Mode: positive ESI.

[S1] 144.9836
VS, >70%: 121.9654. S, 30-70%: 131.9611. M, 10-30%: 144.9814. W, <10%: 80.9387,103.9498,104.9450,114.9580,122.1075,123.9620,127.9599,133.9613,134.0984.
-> Likely inorganic or metal-containing ion. Retention 10.3 min.

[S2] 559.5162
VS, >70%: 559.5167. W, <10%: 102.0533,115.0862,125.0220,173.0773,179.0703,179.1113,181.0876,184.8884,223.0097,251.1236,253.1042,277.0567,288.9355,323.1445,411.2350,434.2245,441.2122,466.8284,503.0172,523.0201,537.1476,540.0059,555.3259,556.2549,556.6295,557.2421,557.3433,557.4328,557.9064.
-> Tentative composition C34H68N2NaO2+. Another ion of the same compound would help confirm this. Retention 10.3 min.

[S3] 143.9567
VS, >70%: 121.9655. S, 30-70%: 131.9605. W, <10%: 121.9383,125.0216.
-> Likely inorganic or metal-containing ion. A better scan would help confirm this. Retention 9.8 min.

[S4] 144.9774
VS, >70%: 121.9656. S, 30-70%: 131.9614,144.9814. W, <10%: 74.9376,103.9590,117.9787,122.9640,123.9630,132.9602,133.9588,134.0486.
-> Likely inorganic or metal-containing ion. Retention 10.5 min.

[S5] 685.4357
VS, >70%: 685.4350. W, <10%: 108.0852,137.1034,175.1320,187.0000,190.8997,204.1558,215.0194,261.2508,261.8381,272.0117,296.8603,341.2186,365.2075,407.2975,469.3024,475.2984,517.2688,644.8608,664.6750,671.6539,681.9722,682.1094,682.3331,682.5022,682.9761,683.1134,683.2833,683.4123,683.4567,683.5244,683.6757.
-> Composition C42H63NaO4P+; not identified further. Another ion of the same compound would help confirm this. Retention 10.0 min.

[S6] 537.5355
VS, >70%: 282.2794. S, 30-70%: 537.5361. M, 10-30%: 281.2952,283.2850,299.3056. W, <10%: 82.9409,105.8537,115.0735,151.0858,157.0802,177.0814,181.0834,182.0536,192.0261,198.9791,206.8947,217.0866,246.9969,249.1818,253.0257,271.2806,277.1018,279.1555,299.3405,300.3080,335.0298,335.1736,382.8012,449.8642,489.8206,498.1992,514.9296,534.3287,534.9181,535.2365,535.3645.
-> Composition C34H69N2O2+; not identified further. A better scan would help confirm this. Retention 10.4 min.

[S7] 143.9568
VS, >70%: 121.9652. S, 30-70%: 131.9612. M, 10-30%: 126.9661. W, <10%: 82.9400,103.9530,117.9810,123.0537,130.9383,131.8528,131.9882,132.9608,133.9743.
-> Likely inorganic or metal-containing ion. A better scan would help confirm this. Retention 10.3 min.
